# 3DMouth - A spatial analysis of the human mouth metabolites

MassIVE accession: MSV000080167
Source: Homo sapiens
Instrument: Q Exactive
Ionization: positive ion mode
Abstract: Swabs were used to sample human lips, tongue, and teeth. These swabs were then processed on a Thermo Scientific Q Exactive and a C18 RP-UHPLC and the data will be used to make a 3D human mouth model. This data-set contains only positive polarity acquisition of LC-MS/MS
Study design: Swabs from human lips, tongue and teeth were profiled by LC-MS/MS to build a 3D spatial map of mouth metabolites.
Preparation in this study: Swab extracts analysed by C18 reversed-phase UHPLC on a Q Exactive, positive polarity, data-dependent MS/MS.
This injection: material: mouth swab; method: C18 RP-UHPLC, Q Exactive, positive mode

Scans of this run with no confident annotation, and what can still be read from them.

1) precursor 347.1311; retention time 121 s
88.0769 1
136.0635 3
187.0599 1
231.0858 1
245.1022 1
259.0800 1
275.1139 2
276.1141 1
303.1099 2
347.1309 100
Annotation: By mass alone: 88.0769 C4H10NO+.

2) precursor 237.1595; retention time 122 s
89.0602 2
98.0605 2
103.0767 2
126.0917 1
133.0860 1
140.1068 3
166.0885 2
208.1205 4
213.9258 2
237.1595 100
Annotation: Ion formula probably C13H21N2O2+. This scan alone may not settle the call.

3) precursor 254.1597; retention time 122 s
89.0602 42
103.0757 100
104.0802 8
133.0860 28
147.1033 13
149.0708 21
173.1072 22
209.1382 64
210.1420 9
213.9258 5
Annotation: [M+NH4]+ of C10H20O6; a weak lead is 2-[2-[2-(2-methoxyethoxy)ethoxy]ethoxy]ethyl formate, COCCOCCOCCOCCOC=O or something close to it. Likely class: Carboxylic acids and derivatives.
Candidates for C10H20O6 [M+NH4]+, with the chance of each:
- 2-[2-[2-(2-methoxyethoxy)ethoxy]ethoxy]ethyl formate, COCCOCCOCCOCCOC=O: 0.35
- not listed: 0.65

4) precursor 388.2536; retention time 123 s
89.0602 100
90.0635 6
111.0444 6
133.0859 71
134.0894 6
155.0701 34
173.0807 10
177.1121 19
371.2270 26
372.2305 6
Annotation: Tentatively Octaethylene glycol, OCCOCCOCCOCCOCCOCCOCCOCCO (C16H34O9, [M+NH4]+). Likely class: Organooxygen compounds.
Candidates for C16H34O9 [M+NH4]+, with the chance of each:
- Octaethylene glycol, OCCOCCOCCOCCOCCOCCOCCOCCO: 0.54
- not listed: 0.46

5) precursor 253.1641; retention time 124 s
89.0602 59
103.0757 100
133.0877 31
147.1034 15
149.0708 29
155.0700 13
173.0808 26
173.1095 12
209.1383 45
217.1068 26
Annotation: [M+H]+ of C11H24O6; a weak lead is 2,5,8,11,14-Pentaoxahexadecan-16-ol, COCCOCCOCCOCCOCCO or something close to it.
Candidates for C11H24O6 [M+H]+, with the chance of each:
- 2,5,8,11,14-Pentaoxahexadecan-16-ol, COCCOCCOCCOCCOCCO: 0.22
- not listed: 0.78

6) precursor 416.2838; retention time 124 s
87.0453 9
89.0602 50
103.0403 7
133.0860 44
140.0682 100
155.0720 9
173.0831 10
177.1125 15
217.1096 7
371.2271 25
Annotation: C18H42NO9+; most likely C18H38O9 as [M+NH4]+. No structure assigned. Likely class: Organooxygen compounds. This scan alone may not settle the call.
Candidates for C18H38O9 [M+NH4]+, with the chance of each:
- 3,6,9,12,15,18,21,24-octaoxahexacosan-1-ol, CCOCCOCCOCCOCCOCCOCCOCCOCCO: 0.30
- not listed: 0.70

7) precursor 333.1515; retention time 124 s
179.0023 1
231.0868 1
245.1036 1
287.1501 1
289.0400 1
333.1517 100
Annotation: C13H26NaO8+; most likely C13H26O8 as [M+Na]+. No structure assigned. This scan alone may not settle the call.

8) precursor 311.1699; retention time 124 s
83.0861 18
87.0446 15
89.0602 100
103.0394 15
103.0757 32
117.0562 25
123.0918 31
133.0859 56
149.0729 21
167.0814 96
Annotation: Ion formula probably C13H27O8+.

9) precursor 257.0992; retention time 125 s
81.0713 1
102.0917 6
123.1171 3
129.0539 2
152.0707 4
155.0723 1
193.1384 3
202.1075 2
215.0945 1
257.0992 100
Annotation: The ion is C10H18NaO6+. This ion alone may not settle the call.

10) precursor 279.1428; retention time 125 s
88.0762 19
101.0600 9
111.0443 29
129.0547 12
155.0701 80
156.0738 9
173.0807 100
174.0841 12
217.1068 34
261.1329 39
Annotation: [M+H]+ of C12H22O7; a weak lead is O=C(CCCCC(=O)OCCOCCO)OCCO or something close to it.
Candidates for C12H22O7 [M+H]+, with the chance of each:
- O=C(CCCCC(=O)OCCOCCO)OCCO: 0.27
- 6-[2-[2-(2-hydroxyethoxy)ethoxy]ethoxy]-6-oxohexanoic acid, O=C(O)CCCCC(=O)OCCOCCOCCO: 0.03
- not listed: 0.70

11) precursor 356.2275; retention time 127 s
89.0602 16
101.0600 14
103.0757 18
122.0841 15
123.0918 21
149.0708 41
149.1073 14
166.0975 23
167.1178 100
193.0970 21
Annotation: By mass alone: 89.0602 C4H9O2+.

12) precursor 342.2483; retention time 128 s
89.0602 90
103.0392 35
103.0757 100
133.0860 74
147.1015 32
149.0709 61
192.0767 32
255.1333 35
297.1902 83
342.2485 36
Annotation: Ion formula probably C15H36NO7+. This scan alone may not settle the call.

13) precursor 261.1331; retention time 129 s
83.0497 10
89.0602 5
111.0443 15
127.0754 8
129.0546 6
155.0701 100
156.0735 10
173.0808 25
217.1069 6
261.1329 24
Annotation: Likely magnesium adduct ion: MgC12H19N3O2+.

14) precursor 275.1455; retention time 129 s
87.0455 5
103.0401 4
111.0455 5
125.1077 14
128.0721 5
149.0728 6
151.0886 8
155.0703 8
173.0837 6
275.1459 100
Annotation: Ion formula probably C11H24NaO6+. This ion alone may not settle the call.

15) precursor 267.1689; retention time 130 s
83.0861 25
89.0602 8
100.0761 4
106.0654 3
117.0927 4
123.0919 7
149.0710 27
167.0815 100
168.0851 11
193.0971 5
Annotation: Ion formula probably C14H23N2O3+.

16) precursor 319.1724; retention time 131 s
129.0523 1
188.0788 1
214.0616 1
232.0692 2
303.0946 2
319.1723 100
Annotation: Ion formula probably C13H28NaO7+. This ion alone may not settle the call.

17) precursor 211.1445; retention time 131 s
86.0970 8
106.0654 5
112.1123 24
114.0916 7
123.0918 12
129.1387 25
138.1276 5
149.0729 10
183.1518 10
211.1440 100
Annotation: C11H19N2O2+; most likely C11H18N2O2 as [M+H]+. No structure assigned.
Candidates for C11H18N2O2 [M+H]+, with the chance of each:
- Cyclo(proline-leucine), CC(C)CC1NC(=O)C2CCCN2C1=O: 0.15
- not listed: 0.85

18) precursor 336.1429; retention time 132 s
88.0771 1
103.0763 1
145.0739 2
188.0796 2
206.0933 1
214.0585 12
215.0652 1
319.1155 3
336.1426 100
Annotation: Ion formula probably C16H19N5NaO2+. This ion alone may not settle the call.

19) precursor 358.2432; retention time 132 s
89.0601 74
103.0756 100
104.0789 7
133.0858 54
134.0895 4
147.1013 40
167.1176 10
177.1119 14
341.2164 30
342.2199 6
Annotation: Likely COCCOCCOCCOCCOCCOCCOCCO (C15H32O8, [M+NH4]+). Likely class: Organooxygen compounds.
Candidates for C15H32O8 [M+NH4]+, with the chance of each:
- COCCOCCOCCOCCOCCOCCOCCO: 0.76
- not listed: 0.24

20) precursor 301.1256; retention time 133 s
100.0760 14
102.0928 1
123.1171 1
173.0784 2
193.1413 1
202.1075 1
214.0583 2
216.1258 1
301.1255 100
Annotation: The ion is C12H22NaO7+. This ion alone may not settle the call.

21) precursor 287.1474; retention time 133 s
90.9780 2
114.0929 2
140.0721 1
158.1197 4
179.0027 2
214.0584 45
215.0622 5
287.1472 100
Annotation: Ion formula probably C13H20N4NaO2+. This ion alone may not settle the call.

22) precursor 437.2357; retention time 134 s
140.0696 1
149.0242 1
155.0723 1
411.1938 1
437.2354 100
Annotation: Likely Nonaethylene glycol, OCCOCCOCCOCCOCCOCCOCCOCCOCCO (C18H38O10, [M+Na]+). Likely class: Organooxygen compounds. This ion alone may not settle the call.

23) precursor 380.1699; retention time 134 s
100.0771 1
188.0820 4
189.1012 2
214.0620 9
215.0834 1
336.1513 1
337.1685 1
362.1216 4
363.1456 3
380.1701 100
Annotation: C18H23N5NaO3+; most likely C18H23N5O3 as [M+Na]+. No structure assigned. This ion alone may not settle the call.

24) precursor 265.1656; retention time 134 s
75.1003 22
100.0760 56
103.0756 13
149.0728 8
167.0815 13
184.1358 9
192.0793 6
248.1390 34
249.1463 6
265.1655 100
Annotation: C13H21N4O2+; most likely C13H20N4O2 as [M+H]+. No structure assigned. Likely class: Benzene and substituted derivatives.

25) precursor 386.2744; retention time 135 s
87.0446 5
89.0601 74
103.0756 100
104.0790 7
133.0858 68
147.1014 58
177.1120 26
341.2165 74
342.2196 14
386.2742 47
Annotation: Ion formula probably C17H40NO8+.

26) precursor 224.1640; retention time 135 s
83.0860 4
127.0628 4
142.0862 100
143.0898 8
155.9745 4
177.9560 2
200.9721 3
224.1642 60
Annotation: C13H22NO2+; most likely C13H21NO2 as [M+H]+. No structure assigned.

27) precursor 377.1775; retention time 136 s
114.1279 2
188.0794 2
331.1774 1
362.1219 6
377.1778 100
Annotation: The ion is C15H30NaO9+. This ion alone may not settle the call.

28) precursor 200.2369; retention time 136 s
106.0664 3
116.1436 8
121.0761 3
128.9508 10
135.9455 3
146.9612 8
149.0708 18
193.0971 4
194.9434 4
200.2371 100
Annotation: Ion formula probably C13H30N+. This scan alone may not settle the call.

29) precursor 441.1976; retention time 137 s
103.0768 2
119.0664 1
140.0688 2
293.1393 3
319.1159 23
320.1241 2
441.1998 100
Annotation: C23H26N6NaO2+; most likely C23H26N6O2 as [M+Na]+. No structure assigned. This ion alone may not settle the call.

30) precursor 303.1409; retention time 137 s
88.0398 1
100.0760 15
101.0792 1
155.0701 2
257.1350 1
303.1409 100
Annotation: The ion is C12H24NaO7+. This ion alone may not settle the call.

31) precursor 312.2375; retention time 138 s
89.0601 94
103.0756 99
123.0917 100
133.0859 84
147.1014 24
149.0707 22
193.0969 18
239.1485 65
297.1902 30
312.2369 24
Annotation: Ion formula probably C14H34NO6+. The call may need more than this one scan.

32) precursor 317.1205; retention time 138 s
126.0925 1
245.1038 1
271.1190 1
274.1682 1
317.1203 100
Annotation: C12H22NaO8+; most likely C12H22O8 as [M+Na]+. No structure assigned. This scan alone may not settle the call.
Candidates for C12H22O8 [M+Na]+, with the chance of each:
- O=C(O)CCOCCOCCOCCOCCC(=O)O: 0.30
- C=CC(=O)OCC(O)COCC(O)COCC(O)CO: 0.05
- not listed: 0.65

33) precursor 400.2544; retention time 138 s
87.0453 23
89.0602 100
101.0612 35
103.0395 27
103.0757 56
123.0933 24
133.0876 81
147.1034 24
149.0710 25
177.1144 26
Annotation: C17H38NO9+; most likely C17H34O9 as [M+NH4]+. No structure assigned. This scan alone may not settle the call.

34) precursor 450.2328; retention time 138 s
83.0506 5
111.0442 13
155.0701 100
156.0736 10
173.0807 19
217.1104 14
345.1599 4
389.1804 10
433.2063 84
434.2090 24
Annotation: Likely 1,4,7,14,17,20-hexaoxacyclohexacosane-8,13,21,26-tetrone, O=C1CCCCC(=O)OCCOCCOC(=O)CCCCC(=O)OCCOCCO1 (C20H32O10, [M+NH4]+).
Candidates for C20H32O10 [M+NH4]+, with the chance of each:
- 1,4,7,14,17,20-hexaoxacyclohexacosane-8,13,21,26-tetrone, O=C1CCCCC(=O)OCCOCCOC(=O)CCCCC(=O)OCCOCCO1: 0.74
- not listed: 0.26
